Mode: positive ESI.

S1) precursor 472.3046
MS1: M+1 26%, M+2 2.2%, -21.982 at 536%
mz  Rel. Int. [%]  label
98.022  1  C2H5NNaO2+
114.067  1
118.071  1
118.081  1
397.273  5  C24H38NaO3+
454.294  6  C26H41NNaO4+
472.304  100  C26H43NNaO5+ precursor
Assignment: [M+Na]+ of C26H43NO5; best candidate, uncertain: glycodeoxycholic acid, CC(CCC(=O)NCC(=O)O)C1CCC2C3CCC4CC(O)CCC4(C)C3CC(O)C12C. It comes off at 5.1 min. Energy setting: 30.
Candidates for C26H43NO5 [M+Na]+, with the chance of each: glycodeoxycholic acid, CC(CCC(=O)NCC(=O)O)C1CCC2C3CCC4CC(O)CCC4(C)C3CC(O)C12C (0.55) | Glycoursodeoxycholic acid, CC(CCC(=O)NCC(=O)O)C1CCC2C3C(O)CC4CC(O)CCC4(C)C3CCC12C (0.07) | Glycohyodeoxycholic acid, CC(CCC(=O)NCC(=O)O)C1CCC2C3CC(O)C4CC(O)CCC4(C)C3CCC12C (0.04) | not listed (0.34)

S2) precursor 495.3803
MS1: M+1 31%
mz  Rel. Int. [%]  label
76.040  7  C2H6NO2+
158.083  2
196.881  7
304.193  2
321.259  10
339.270  14
414.301  100  C26H40NO3+
415.342  11  C24H47O5+
432.310  15
450.323  6  C26H44NO5+
Assignment: Likely formula C28H47NO5 ([M+NH4]+, ion C28H51N2O5+). Class: Steroids and steroid derivatives. It comes off at 5.1 min. Energy setting: 30.
Candidates for C28H47NO5 [M+NH4]+, with the chance of each: CCOC(=O)CNC(=O)CCC(C)C1CCC2C3CCC4CC(O)CCC4(C)C3CC(O)C12C (0.06) | CCOC(=O)CNC(=O)CCC(C)C1CCC2C3C(O)CC4CC(O)CCC4(C)C3CCC12C (0.06) | CCOC1CCC2(C)C(C1)CC(O)C1C2CCC2(C)C(C(C)CCC(=O)NCC(=O)O)CCC12 (in silico) (0.03) | not listed (0.85)

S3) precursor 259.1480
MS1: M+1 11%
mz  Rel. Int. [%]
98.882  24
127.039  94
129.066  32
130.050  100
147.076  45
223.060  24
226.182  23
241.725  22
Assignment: Low-mass fragments fit 129.066 C5H9N2O2+. No formula scored well. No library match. It comes off at 5.3 min. Energy setting: 30.

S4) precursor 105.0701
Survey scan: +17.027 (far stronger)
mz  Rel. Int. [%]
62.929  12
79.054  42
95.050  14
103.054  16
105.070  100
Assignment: Composition C8H9+; not identified further. It comes off at 5.0 min. Energy setting: 30.

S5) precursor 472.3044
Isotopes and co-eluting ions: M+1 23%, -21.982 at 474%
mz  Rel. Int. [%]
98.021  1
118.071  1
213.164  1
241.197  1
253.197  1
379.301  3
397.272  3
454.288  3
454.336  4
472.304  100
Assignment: Composition C26H43NNaO5+; not identified further. It comes off at 5.2 min. Energy setting: 30.

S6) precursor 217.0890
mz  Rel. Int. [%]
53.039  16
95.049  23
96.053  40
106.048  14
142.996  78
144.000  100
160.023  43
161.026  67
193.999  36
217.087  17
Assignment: Reads as magnesium adduct ion (MgC4H16N3O4Na+). It comes off at 5.2 min. Energy setting: 30.

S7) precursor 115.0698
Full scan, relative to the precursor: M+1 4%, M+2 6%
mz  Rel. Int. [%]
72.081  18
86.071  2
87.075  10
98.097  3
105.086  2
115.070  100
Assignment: Precursor loses CO to 87.075. No formula scored well. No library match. It comes off at 5.2 min. Energy setting: 30.

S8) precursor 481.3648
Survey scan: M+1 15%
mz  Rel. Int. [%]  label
76.039  6  C2H6NO2+
197.054  20
215.181  3
304.166  4
321.259  7  C24H33+
339.269  15  C24H35O+
414.301  100  C26H40NO3+
432.310  16
450.323  4
464.205  3
Assignment: Likely formula C27H45NO5 ([M+NH4]+, ion C27H49N2O5+). It comes off at 5.0 min. Energy setting: 30.
Candidates for C27H45NO5 [M+NH4]+, with the chance of each: COC1CCC2(C)C(C1)CC(O)C1C2CCC2(C)C(C(C)CCC(=O)NCC(=O)O)CCC12 (0.30) | COC1CC2CC(O)CCC2(C)C2CCC3(C)C(C(C)CCC(=O)NCC(=O)O)CCC3C12 (0.21) | not listed (0.49)

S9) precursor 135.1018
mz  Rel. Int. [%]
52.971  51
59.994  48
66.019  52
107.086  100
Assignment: Best ion formula, uncertain: C6H15O3+. Some main peaks are unassigned, so the spectrum may be mixed. It comes off at 4.9 min. Energy setting: 30.

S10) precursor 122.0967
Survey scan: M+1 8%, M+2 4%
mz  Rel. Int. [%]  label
79.054  1  C6H7+
81.070  1  C6H9+
122.097  100  C8H12N+ precursor
Assignment: Composition C8H12N+; not identified further. A better scan would help confirm this. It comes off at 4.9 min. Energy setting: 30.

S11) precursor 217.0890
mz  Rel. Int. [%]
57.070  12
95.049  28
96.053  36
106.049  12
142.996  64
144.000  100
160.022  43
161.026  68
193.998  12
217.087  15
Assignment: Reads as magnesium adduct ion (MgC4H16N3O4Na+). It comes off at 5.2 min. Energy setting: 30.

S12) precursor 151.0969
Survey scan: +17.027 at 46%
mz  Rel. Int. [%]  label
89.060  100  C4H9O2+
109.065  3
Assignment: Tentatively Triethylene glycol, OCCOCCOCCO or a related isomer (C6H14O4, [M+H]+). Class: Organooxygen compounds. It comes off at 5.0 min. Energy setting: 30.
Candidates for C6H14O4 [M+H]+, with the chance of each: Triethylene glycol, OCCOCCOCCO (0.46) | not listed (0.54)

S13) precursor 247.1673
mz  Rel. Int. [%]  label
124.087  100  C6H10N3+
135.849  1
148.087  2
165.114  1
206.141  2
247.167  6  C12H19N6+ precursor
Assignment: Best ion formula, uncertain: C12H19N6+. It comes off at 5.1 min. Energy setting: 30.

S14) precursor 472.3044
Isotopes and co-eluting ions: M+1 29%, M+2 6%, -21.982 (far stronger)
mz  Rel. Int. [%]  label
86.097  1  C5H12N+
98.021  1  C2H5NNaO2+
118.071  1
397.272  6  C24H38NaO3+
454.293  7  C26H41NNaO4+
472.304  100  C26H43NNaO5+ precursor
Assignment: [M+Na]+ of C26H43NO5; best candidate, uncertain: glycodeoxycholic acid, CC(CCC(=O)NCC(=O)O)C1CCC2C3CCC4CC(O)CCC4(C)C3CC(O)C12C. Class: Steroids and steroid derivatives. It comes off at 5.0 min. Energy setting: 30.
Candidates for C26H43NO5 [M+Na]+, with the chance of each: glycodeoxycholic acid, CC(CCC(=O)NCC(=O)O)C1CCC2C3CCC4CC(O)CCC4(C)C3CC(O)C12C (0.53) | CC(CCC(=O)NCC(=O)O)C1CCC2C3C(O)CC4CCCCC4(C)C3CC(O)C12C (in silico) (0.06) | Glycohyodeoxycholic acid, CC(CCC(=O)NCC(=O)O)C1CCC2C3CC(O)C4CC(O)CCC4(C)C3CCC12C (0.04) | not listed (0.37)

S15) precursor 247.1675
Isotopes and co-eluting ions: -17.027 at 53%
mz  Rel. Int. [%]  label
107.112  1
124.087  100  C6H10N3+
148.088  2
165.114  2
184.802  1
184.955  1
189.113  1
247.169  5  C12H19N6+ precursor
Assignment: Best ion formula, uncertain: C12H19N6+. It comes off at 4.9 min. Energy setting: 30.

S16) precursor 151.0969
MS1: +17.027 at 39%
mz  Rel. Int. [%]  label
89.060  100  C4H9O2+
95.009  2
107.070  4
107.086  3
Assignment: Likely formula C6H14O4 ([M+H]+, ion C6H15O4+). It comes off at 5.2 min. Energy setting: 30.
Candidates for C6H14O4 [M+H]+, with the chance of each: Triethylene glycol, OCCOCCOCCO (0.41) | not listed (0.59)

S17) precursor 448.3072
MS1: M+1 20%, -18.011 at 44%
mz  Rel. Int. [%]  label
76.039  14  C2H6NO2+
158.083  10
199.150  13
209.132  10  C16H17+
309.258  13  C23H33+
319.241  10
337.255  71
355.264  10  C24H35O2+
412.285  100  C26H38NO3+
430.294  19
Assignment: [M+H-H2O]+ of C26H43NO6; best candidate, uncertain: glycocholic acid, CC(CCC(=O)NCC(=O)O)C1CCC2C3C(O)CC4CC(O)CCC4(C)C3CC(O)C12C. A better scan would help confirm this. It comes off at 5.0 min. Energy setting: 30.
Candidates for C26H43NO6 [M+H-H2O]+, with the chance of each: glycocholic acid, CC(CCC(=O)NCC(=O)O)C1CCC2C3C(O)CC4CC(O)CCC4(C)C3CC(O)C12C (0.58) | CC(CCC(=O)NCC(=O)O)C1CCC2C3(O)CCC4CC(O)CCC4(C)C3CC(O)C12C (0.04) | not listed (0.38)

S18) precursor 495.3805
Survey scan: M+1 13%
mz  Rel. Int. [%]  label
76.039  3
134.923  3
189.163  3
195.145  3
321.259  6
339.271  18
414.301  100  C26H40NO3+
415.345  5
432.313  20
450.322  4
Assignment: Likely formula C28H47NO5 ([M+NH4]+, ion C28H51N2O5+). It comes off at 5.1 min. Energy setting: 30.
Candidates for C28H47NO5 [M+NH4]+, with the chance of each: CCOC(=O)CNC(=O)CCC(C)C1CCC2C3CCC4CC(O)CCC4(C)C3CC(O)C12C (0.06) | CCOC(=O)CNC(=O)CCC(C)C1CCC2C3C(O)CC4CC(O)CCC4(C)C3CCC12C (0.06) | CCOC1CCC2(C)C(C1)CC(O)C1C2CCC2(C)C(C(C)CCC(=O)NCC(=O)O)CCC12 (in silico) (0.03) | not listed (0.85)

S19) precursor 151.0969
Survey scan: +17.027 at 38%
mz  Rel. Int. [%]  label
89.060  100  C4H9O2+
94.990  3
Assignment: Likely formula C6H14O4 ([M+H]+, ion C6H15O4+). A better scan would help confirm this. It comes off at 5.2 min. Energy setting: 30.
Candidates for C6H14O4 [M+H]+, with the chance of each: Triethylene glycol, OCCOCCOCCO (0.35) | not listed (0.65)

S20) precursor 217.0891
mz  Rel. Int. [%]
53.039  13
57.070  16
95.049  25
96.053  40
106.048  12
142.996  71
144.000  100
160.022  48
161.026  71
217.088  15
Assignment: Reads as magnesium adduct ion (MgC4H16N3O4Na+). It comes off at 4.9 min. Energy setting: 30.

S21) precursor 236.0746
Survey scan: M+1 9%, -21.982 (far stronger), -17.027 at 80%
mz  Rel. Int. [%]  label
79.937  5
141.001  24  C6H5O2S+
149.839  6
149.917  5
170.854  6
219.048  100  C12H11O2S+
Assignment: Composition C12H14NO2S+; not identified further. A better scan would help confirm this. It comes off at 5.0 min. Energy setting: 30.

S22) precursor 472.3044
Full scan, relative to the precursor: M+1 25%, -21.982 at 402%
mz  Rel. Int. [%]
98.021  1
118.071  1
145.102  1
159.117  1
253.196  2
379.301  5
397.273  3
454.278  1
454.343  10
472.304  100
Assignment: Composition C26H43NNaO5+; not identified further. It comes off at 5.2 min. Energy setting: 30.

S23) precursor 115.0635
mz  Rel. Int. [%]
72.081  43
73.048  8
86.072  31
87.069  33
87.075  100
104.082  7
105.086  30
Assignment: Precursor loses CO to 87.069. No formula scored well. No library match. The spectrum may be mixed. It comes off at 5.1 min. Energy setting: 30.

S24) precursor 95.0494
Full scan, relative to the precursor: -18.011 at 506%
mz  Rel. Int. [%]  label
67.054  60  C5H7+
69.051  18
95.049  100  C6H7O+ precursor
Assignment: Composition C6H7O+; not identified further. A better scan would help confirm this. It comes off at 5.0 min. Energy setting: 30.

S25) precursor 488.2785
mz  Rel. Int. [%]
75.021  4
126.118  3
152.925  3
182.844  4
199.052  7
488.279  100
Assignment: Composition C26H43KNO5+; not identified further. Another ion of the same compound would help confirm this. It comes off at 5.0 min. Energy setting: 30.

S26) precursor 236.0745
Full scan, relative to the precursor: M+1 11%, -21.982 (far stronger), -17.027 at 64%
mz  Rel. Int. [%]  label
52.928  7
83.896  6
95.049  6  C6H7O+
139.835  7
141.001  12  C6H5O2S+
197.029  21
197.050  18
219.049  100  C12H11O2S+
Assignment: Best ion formula, uncertain: C12H14NO2S+. It comes off at 5.0 min. Energy setting: 30.

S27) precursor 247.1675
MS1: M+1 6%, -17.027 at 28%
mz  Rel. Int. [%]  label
124.087  100  C6H10N3+
148.087  2
165.114  1
206.140  2
247.167  4  C12H19N6+ precursor
Assignment: Composition C12H19N6+; not identified further. A better scan would help confirm this. It comes off at 5.2 min. Energy setting: 30.

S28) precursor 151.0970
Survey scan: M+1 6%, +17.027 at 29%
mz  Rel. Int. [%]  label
89.060  100  C4H9O2+
107.071  3
132.878  3
151.099  3
Assignment: Likely formula C6H14O4 ([M+H]+, ion C6H15O4+). It comes off at 5.0 min. Energy setting: 30.
Candidates for C6H14O4 [M+H]+, with the chance of each: Triethylene glycol, OCCOCCOCCO (0.41) | not listed (0.59)

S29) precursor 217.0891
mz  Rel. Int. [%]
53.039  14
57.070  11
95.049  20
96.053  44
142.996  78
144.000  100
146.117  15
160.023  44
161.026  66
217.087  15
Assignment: Reads as magnesium adduct ion (MgC4H16N3O4Na+). It comes off at 5.0 min. Energy setting: 30.

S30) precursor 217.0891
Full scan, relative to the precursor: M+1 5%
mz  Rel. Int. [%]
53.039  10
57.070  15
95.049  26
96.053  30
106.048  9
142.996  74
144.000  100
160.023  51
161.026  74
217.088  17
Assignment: Reads as magnesium adduct ion (MgC4H16N3O4Na+). It comes off at 5.1 min. Energy setting: 30.

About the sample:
Source: Homo sapiens
MS platform: Thermo Q Exactive Plus Orbitrap
Method: HILIC, positive mode
Material: jejunum lumen supernatant
Time: time point 6
Sample metadata: factor: Time point 6
Project: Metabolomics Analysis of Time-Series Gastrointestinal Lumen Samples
